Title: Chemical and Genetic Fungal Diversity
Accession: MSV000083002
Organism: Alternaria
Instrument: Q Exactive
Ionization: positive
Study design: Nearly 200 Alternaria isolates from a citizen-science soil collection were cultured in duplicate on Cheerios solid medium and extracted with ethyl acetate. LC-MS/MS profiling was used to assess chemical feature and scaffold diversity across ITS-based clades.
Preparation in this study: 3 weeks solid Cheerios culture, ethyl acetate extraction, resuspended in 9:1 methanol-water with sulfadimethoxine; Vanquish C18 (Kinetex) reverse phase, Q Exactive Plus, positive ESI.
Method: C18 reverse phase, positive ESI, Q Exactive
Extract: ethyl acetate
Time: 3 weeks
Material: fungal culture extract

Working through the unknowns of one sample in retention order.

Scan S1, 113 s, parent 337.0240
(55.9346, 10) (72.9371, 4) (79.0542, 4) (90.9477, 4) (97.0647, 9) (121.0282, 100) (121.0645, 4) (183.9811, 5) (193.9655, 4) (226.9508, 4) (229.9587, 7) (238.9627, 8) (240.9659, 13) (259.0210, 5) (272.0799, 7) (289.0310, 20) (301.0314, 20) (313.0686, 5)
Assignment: Likely iron adduct ion: FeC13H15NO6+. A better scan would help confirm this.

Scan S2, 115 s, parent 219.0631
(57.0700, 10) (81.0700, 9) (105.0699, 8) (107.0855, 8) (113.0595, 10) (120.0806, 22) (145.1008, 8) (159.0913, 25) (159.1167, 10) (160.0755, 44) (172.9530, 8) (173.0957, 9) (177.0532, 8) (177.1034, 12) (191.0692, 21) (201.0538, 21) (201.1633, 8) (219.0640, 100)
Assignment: Neutral losses: CO to 191.0692, C2H2O to 177.0532. Small ions: 113.0595 C6H9O2+, 107.0855 C8H11+, 105.0699 C8H9+, 81.0700 C6H9+, 57.0700 C4H9+. Formula: undetermined. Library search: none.

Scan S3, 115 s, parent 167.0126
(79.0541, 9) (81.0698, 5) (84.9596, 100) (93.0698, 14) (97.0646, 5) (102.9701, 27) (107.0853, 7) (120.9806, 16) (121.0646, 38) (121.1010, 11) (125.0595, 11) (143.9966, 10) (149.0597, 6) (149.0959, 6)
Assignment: Likely calcium adduct ion: CaC5H7N2O2+. A better scan would help confirm this.

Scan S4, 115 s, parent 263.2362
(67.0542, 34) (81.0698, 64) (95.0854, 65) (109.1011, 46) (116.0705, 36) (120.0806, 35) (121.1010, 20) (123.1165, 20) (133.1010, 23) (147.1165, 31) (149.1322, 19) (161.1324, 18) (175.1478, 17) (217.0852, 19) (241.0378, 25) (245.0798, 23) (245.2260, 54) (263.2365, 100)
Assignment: Neutral losses: H2O to 245.2260. Small ions: 161.1324 C12H17+, 149.1322 C11H17+, 147.1165 C11H15+, 133.1010 C10H13+, 123.1165 C9H15+, 121.1010 C9H13+, 109.1011 C8H13+, 95.0854 C7H11+, 81.0698 C6H9+, 67.0542 C5H7+. Formula: undetermined. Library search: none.

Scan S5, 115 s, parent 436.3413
(57.0701, 11)[C4H9+] (71.0856, 12)[C5H11+] (103.0616, 9) (105.9807, 5) (149.0230, 100)[C8H5O3+] (167.0336, 12)[C8H7O4+] (217.0947, 6) (237.7579, 5)
Assignment: Likely formula C26H42O4 ([M+NH4]+, ion C26H46NO4+). Class: Benzene and substituted derivatives.
Structure candidates for C26H42O4 [M+NH4]+, most likely first: 0.11 Dinonyl phthalate, CCCCCCCCCOC(=O)c1ccccc1C(=O)OCCCCCCCCC; 0.05 Octyl decyl phthalate, CCCCCCCCCCOC(=O)c1ccccc1C(=O)OCCCCCCCC; 0.04 1-O-heptyl 2-O-undecyl benzene-1,2-dicarboxylate, CCCCCCCCCCCOC(=O)c1ccccc1C(=O)OCCCCCCC; 0.03 bis(2-ethylheptyl) benzene-1,2-dicarboxylate, CCCCCC(CC)COC(=O)c1ccccc1C(=O)OCC(CC)CCCCC; 0.77 none of these

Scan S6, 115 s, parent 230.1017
(67.0543, 36)[C5H7+] (70.0651, 19) (81.0698, 26)[C6H9+] (86.0961, 20) (99.0803, 17)[C6H11O+] (109.1010, 66)[C8H13+] (125.0596, 37)[C7H9O2+] (130.0861, 28) (151.0751, 25)[C9H11O2+ loss of CH5NO3] (153.0542, 27)[C8H9O3+ loss of C2H7NO2] (172.0059, 100) (173.0100, 24) (173.1173, 17) (183.0221, 58) (184.0260, 28) (195.0649, 20)[C10H11O4+ loss of H2O + NH3] (211.0863, 19) (213.0749, 24)[C10H13O5+ loss of NH3]
Assignment: The ion is C10H16NO5+.

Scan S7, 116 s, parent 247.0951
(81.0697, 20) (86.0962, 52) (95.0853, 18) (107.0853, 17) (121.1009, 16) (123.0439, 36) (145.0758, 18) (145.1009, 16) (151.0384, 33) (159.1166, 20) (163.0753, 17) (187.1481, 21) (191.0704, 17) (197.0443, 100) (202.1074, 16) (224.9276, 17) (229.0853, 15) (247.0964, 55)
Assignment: Neutral losses: H2O to 229.0853. Small ions: 159.1166 C12H15+, 151.0384 C8H7O3+, 145.1009 C11H13+, 145.0758 C9H9N2+, 123.0439 C7H7O2+, 121.1009 C9H13+, 107.0853 C8H11+, 95.0853 C7H11+, 86.0962 C5H12N+, 81.0697 C6H9+. Formula: undetermined. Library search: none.

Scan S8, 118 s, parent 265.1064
(67.0543, 10)[C5H7+] (69.0698, 14)[C5H9+] (72.0807, 67) (81.0699, 18)[C6H9+] (83.0491, 10)[C5H7O+] (83.0854, 12)[C6H11+] (95.0854, 22)[C7H11+] (99.0439, 14)[C5H7O2+] (109.1011, 15)[C8H13+] (135.1162, 10)[C10H15+] (139.0388, 44)[C7H7O3+] (168.0779, 93)[C9H12O3+•] (203.1063, 35)[C13H15O2+ loss of CH2O3] (219.0658, 11)[C12H11O4+ loss of C2H6O] (241.0379, 14) (247.0958, 16)[C14H15O4+ loss of H2O] (247.2421, 10) (265.1077, 100)[C14H17O5+ precursor]
Assignment: Likely formula C14H16O5 ([M+H]+, ion C14H17O5+).
Structure candidates for C14H16O5 [M+H]+, most likely first: 0.38 COc1cc(C(C)C2OC(=O)C=C2C)oc(=O)c1C; 0.03 CCc1c(O)cc(C(C)C2OC(=O)C=C2C)oc1=O (in silico); 0.59 none of these

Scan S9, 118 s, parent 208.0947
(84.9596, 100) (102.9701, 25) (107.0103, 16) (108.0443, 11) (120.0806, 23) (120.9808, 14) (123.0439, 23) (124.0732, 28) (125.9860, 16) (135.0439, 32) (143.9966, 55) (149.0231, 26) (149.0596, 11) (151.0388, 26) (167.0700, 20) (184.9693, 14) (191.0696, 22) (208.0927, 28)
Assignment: Best ion formula, uncertain: C9H15NNaO3+. Another ion of the same compound would help confirm this.

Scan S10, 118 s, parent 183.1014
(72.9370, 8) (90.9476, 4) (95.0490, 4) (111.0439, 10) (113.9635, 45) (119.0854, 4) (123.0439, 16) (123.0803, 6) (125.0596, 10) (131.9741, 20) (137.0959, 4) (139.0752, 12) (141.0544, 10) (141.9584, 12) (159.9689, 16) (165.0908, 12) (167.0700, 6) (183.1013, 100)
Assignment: Likely formula C10H14O3 ([M+H]+, ion C10H15O3+).

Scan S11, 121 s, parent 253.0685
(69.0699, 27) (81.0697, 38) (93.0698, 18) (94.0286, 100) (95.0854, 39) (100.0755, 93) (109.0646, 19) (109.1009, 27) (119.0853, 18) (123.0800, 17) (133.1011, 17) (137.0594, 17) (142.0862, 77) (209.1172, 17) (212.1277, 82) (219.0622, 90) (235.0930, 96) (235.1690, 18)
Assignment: Small ions: 123.0800 C8H11O+, 119.0853 C9H11+, 109.0646 C7H9O+, 100.0755 C5H10NO+, 95.0854 C7H11+, 94.0286 C5H4NO+, 93.0698 C7H9+, 81.0697 C6H9+, 69.0699 C5H9+. Formula: undetermined. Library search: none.

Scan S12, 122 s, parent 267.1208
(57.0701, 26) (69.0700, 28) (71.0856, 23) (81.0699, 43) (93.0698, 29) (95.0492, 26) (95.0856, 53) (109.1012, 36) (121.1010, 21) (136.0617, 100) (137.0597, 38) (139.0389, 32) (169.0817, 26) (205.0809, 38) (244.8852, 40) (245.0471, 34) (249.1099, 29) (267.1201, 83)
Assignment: Neutral losses: H2O to 249.1099. Small ions: 139.0389 C7H7O3+, 137.0597 C8H9O2+, 136.0617 C5H6N5+, 121.1010 C9H13+, 109.1012 C8H13+, 95.0856 C7H11+, 95.0492 C6H7O+, 93.0698 C7H9+, 81.0699 C6H9+, 71.0856 C5H11+, 69.0700 C5H9+, 57.0701 C4H9+. Formula: undetermined. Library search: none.

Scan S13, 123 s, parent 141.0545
(67.0543, 10)[C5H7+ loss of C2H2O3] (71.0490, 2)[C4H7O+ loss of C3H2O2] (81.0334, 4)[C5H5O+ loss of C2H4O2] (81.0698, 4) (95.0490, 13)[C6H7O+ loss of CH2O2] (95.0854, 8) (97.0647, 3)[C6H9O+ loss of CO2] (99.0440, 3)[C5H7O2+ loss of C2H2O] (111.0439, 3)[C6H7O2+ loss of CH2O] (113.0596, 4)[C6H9O2+ loss of CO] (113.9635, 5) (116.9659, 12) (117.9659, 4) (118.9624, 3) (123.0439, 29)[C7H7O2+ loss of H2O] (123.0801, 2) (131.9743, 3) (141.0545, 100)[C7H9O3+ precursor]
Assignment: Likely formula C7H8O3 ([M+H]+, ion C7H9O3+).

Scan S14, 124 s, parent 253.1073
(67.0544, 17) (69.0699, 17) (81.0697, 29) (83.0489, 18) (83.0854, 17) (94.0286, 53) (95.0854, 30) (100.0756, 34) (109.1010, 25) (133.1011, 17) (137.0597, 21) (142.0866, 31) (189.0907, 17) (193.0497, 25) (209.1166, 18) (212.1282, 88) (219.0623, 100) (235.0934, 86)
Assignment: Neutral losses: CO2 to 209.1166, CH2O2 + H2O to 189.0907. Small ions: 142.0866 C7H12NO2+, 137.0597 C8H9O2+, 133.1011 C10H13+, 109.1010 C8H13+, 100.0756 C5H10NO+, 95.0854 C7H11+, 94.0286 C5H4NO+, 83.0854 C6H11+, 83.0489 C5H7O+, 81.0697 C6H9+, 69.0699 C5H9+, 67.0544 C5H7+. Formula: undetermined. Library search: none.

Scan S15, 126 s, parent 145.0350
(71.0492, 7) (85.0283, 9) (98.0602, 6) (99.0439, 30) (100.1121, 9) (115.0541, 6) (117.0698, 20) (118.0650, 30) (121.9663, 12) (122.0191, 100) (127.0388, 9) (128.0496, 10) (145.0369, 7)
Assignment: Small ions: 99.0439 C5H7O2+, 85.0283 C4H5O2+, 71.0492 C4H7O+. Formula: undetermined. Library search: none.

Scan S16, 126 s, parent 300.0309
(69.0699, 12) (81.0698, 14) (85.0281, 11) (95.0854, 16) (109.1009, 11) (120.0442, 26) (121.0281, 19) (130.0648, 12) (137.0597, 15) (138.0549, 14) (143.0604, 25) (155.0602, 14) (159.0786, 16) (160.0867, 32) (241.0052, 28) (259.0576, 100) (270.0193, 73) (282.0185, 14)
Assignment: Neutral losses: CH2O to 270.0193. Small ions: 130.0648 C9H8N+, 95.0854 C7H11+, 85.0281 C4H5O2+, 81.0698 C6H9+, 69.0699 C5H9+. Formula: undetermined. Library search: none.

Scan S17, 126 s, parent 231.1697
(57.0701, 47)[C4H9+] (69.9853, 21) (69.9892, 21) (76.0757, 54)[C3H10NO+] (81.0699, 39)[C6H9+] (86.0966, 57)[C5H12N+] (95.0856, 39)[C7H11+] (102.0550, 20)[C4H8NO2+] (105.0696, 31)[C8H9+] (107.0490, 30)[C7H7O+] (111.0440, 39)[C6H7O2+] (121.0283, 39)[C7H5O2+] (128.1068, 20)[C7H14NO+] (130.0866, 35)[C6H12NO2+] (153.0547, 35) (175.0750, 76) (203.0689, 100) (213.0914, 47)
Assignment: Likely formula C11H22N2O3 ([M+H]+, ion C11H23N2O3+). A better scan would help confirm this.

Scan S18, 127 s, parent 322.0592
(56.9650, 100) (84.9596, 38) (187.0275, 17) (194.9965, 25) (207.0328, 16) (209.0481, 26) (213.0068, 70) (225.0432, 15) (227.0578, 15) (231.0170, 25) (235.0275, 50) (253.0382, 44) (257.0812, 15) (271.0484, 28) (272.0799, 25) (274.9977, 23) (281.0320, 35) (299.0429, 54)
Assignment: Likely calcium adduct ion: CaC13H16NO6+.

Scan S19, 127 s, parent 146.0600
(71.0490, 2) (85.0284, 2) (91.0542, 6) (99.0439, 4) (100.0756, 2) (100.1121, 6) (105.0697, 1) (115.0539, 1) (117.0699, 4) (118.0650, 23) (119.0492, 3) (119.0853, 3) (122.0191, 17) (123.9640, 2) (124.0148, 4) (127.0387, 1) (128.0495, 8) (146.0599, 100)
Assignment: Best ion formula, uncertain: C9H8NO+.

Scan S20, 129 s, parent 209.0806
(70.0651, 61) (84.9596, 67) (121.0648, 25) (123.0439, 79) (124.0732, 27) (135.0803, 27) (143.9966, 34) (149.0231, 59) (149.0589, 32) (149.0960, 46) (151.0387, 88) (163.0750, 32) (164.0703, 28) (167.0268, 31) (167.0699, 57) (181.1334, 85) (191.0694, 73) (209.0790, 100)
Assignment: Neutral losses: H2O to 191.0694, C2H2O to 167.0699, CH2O2 to 163.0750, C2H4O2 to 149.0589. Small ions: 149.0960 C10H13O+, 135.0803 C9H11O+, 123.0439 C7H7O2+, 121.0648 C8H9O+, 70.0651 C4H8N+. Formula: undetermined. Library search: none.

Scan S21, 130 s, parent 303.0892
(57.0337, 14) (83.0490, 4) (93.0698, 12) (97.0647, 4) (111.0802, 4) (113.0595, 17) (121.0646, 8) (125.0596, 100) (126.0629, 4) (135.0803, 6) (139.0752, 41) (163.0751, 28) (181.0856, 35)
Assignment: Candidate ion formulas, none certain: C13H19O6S+ (90% of fragment height). The first would be C13H18O6S as [M+H]+. Under C13H19O6S+: fragments: 181.0856 C10H13O3+, 163.0751 C10H11O2+, 139.0752 C8H11O2+, 135.0803 C9H11O+, 125.0596 C7H9O2+, 121.0646 C8H9O+, 113.0595 C6H9O2+, 111.0802 C7H11O+, 97.0647 C6H9O+, 93.0698 C7H9+, 83.0490 C5H7O+, 57.0337 C3H5O+. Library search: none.

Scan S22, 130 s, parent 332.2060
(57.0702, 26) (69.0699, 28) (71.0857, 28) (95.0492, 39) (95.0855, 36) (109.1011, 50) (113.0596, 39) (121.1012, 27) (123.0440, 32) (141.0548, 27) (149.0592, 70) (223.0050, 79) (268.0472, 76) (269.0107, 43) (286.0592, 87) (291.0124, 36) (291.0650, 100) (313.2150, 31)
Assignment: Best ion formula, uncertain: C16H30NO6+. A better scan would help confirm this.

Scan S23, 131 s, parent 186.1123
(57.0701, 88)[C4H9+] (67.0542, 27)[C5H7+] (79.0541, 22)[C6H7+] (81.0698, 100)[C6H9+] (85.0283, 48)[C4H5O2+] (93.0697, 30)[C7H9+ loss of C2H7NO3] (95.0854, 13)[C7H11+ loss of C2H5NO3] (102.0548, 78)[C4H8NO2+ loss of C5H8O] (102.0912, 91)[C5H12NO+ loss of C4H4O2] (121.1010, 95) (122.1043, 18) (123.0802, 17)[C8H11O+ loss of CH5NO2] (123.1166, 31) (125.0595, 15)[C7H9O2+ loss of C2H7NO] (139.0751, 13)[C8H11O2+ loss of CH5NO] (149.0958, 19) (167.1064, 57) (168.1106, 13)
Assignment: Likely formula C9H15NO3 ([M+H]+, ion C9H16NO3+). A better scan would help confirm this.
Structure candidates for C9H15NO3 [M+H]+, most likely first: 0.06 CC(=O)CC(=O)NC(=O)CC(C)C (in silico); 0.05 2-methyl-N-(3-oxobutanoyl)butanamide, CCC(C)C(=O)NC(=O)CC(C)=O; 0.04 N-(3-oxobutanoyl)pentanamide, CCCCC(=O)NC(=O)CC(C)=O; 0.85 none of these

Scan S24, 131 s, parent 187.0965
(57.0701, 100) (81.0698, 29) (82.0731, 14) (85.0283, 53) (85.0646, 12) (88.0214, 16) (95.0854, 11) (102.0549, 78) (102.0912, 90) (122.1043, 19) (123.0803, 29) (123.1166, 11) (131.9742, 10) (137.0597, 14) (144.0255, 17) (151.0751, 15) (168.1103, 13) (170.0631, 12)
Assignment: Best ion formula, uncertain: C9H15O4+.

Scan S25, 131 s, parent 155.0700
(58.0653, 1) (67.0543, 5)[C5H7+ loss of C3H4O3] (72.9370, 8) (79.0541, 2)[C6H7+ loss of C2H4O3] (81.0334, 3)[C5H5O+ loss of C3H6O2] (81.0698, 11)[C6H9+ loss of C2H2O3] (90.9476, 2) (95.0490, 7)[C6H7O+ loss of C2H4O2] (109.0283, 9)[C6H5O2+ loss of C2H6O] (109.0646, 10)[C7H9O+ loss of CH2O2] (109.1011, 1) (111.0439, 2)[C6H7O2+ loss of C2H4O] (113.9635, 16) (127.0388, 4)[C6H7O3+ loss of C2H4] (131.9741, 8) (137.0232, 8) (137.0595, 14)[C8H9O2+ loss of H2O] (155.0700, 100)[C8H11O3+ precursor]
Assignment: Likely formula C8H10O3 ([M+H]+, ion C8H11O3+).
